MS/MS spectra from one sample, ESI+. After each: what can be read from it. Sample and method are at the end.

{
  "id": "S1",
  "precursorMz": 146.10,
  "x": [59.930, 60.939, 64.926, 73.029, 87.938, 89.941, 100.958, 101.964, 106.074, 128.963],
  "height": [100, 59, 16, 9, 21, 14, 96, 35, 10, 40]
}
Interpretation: Likely inorganic or metal-containing ion. (p = 0.80). RT = 1066 s

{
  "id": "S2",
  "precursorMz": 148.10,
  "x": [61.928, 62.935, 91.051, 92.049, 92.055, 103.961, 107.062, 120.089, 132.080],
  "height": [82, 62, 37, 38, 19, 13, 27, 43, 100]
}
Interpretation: Likely inorganic or metal-containing ion. This scan alone may not settle the call. (p = 0.78). RT = 1065 s

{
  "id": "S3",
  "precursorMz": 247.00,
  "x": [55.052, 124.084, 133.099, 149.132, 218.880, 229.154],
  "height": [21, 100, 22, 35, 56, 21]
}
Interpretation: Likely inorganic or metal-containing ion. This scan alone may not settle the call. (p = 0.78). RT = 1067 s

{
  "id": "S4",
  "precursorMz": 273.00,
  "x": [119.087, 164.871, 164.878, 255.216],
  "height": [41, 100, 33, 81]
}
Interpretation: Likely inorganic or metal-containing ion. This scan alone may not settle the call. (p = 0.78). RT = 1067 s

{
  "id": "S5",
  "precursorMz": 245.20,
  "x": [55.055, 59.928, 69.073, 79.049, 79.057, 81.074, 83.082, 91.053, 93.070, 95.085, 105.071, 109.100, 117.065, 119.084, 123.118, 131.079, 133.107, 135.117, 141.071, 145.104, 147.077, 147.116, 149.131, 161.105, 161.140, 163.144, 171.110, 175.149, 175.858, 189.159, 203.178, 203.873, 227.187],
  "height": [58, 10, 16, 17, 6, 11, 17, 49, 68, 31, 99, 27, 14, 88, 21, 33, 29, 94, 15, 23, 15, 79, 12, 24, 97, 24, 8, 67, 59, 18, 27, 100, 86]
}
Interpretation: Likely inorganic or metal-containing ion. This scan alone may not settle the call. (p = 0.78). RT = 1067 s

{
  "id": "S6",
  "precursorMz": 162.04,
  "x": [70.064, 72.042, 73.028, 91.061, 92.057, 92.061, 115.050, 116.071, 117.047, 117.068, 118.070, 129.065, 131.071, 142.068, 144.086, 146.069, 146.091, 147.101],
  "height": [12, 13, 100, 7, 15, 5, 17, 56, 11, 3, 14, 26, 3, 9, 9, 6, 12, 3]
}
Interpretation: Small ions: 73.028 C3H5O2+. RT = 1067 s

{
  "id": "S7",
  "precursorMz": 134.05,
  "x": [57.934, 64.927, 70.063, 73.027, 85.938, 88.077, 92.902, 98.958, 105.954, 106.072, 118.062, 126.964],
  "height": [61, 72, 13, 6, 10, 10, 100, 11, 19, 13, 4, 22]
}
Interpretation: Likely inorganic or metal-containing ion. (p = 0.80). RT = 1065 s

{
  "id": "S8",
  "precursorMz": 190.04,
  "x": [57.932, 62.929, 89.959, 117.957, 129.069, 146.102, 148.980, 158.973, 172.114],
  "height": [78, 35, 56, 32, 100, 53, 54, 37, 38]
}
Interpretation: Likely inorganic or metal-containing ion. This scan alone may not settle the call. (p = 0.78). RT = 1065 s

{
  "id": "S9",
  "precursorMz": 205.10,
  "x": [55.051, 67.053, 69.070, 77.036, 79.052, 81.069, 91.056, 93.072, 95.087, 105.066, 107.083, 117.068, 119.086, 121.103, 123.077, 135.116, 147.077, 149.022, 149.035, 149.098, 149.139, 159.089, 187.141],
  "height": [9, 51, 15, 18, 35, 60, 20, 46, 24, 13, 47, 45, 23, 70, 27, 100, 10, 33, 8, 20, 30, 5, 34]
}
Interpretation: Small ions: 105.066 C3H9N2O2+, 81.069 C6H9+, 69.070 C5H9+. RT = 1066 s

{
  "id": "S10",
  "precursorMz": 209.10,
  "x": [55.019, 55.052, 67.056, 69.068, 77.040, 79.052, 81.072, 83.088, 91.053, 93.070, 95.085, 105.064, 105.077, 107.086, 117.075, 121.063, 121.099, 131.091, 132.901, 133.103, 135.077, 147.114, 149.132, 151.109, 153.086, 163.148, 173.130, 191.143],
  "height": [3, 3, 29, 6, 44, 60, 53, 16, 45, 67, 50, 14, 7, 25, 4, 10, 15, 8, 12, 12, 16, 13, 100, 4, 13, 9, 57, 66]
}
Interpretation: Likely inorganic or metal-containing ion. This scan alone may not settle the call. (p = 0.78). RT = 1067 s

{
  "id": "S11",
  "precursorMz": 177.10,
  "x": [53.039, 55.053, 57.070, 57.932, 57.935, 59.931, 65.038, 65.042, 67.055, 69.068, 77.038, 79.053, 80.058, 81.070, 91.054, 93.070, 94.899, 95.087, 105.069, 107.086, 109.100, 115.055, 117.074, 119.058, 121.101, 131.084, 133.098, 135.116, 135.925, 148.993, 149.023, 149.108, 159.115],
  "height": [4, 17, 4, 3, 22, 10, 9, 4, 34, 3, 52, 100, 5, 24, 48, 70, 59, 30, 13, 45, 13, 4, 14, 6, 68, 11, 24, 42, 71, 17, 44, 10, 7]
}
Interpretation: Small ions: 93.070 C7H9+, 81.070 C6H9+. RT = 1066 s

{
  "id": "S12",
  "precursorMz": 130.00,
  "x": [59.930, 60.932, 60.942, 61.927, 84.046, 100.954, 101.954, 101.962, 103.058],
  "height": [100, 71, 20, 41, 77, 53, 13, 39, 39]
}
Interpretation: Likely inorganic or metal-containing ion. (p = 0.80). RT = 1066 s

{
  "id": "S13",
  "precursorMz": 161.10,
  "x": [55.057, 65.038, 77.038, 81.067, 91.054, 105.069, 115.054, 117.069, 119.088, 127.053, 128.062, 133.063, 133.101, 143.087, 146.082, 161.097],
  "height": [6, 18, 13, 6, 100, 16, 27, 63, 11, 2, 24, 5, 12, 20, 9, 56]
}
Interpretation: Unassigned. RT = 1066 s

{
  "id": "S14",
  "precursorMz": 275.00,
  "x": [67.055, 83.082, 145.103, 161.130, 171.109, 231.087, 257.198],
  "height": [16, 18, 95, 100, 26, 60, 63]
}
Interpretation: Likely inorganic or metal-containing ion. This scan alone may not settle the call. (p = 0.78). RT = 1067 s

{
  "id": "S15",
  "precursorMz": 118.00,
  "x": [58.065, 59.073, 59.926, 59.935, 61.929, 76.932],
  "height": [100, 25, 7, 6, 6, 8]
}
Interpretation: Likely inorganic or metal-containing ion. This scan alone may not settle the call. (p = 0.78). RT = 1066 s

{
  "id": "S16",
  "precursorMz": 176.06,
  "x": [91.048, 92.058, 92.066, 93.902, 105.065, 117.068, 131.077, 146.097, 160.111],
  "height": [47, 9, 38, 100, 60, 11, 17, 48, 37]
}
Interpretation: Likely inorganic or metal-containing ion. This scan alone may not settle the call. (p = 0.78). RT = 1065 s

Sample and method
Species: Mus musculus
MS platform: ABI Sciex 5600 TripleTOF
Preparation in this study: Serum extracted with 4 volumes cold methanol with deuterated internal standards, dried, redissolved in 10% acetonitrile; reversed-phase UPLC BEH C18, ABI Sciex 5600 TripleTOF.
Treatment: none (chow diet)
Material: serum
Genotype: Ahr heterozygous (Ahr+/-)
Sample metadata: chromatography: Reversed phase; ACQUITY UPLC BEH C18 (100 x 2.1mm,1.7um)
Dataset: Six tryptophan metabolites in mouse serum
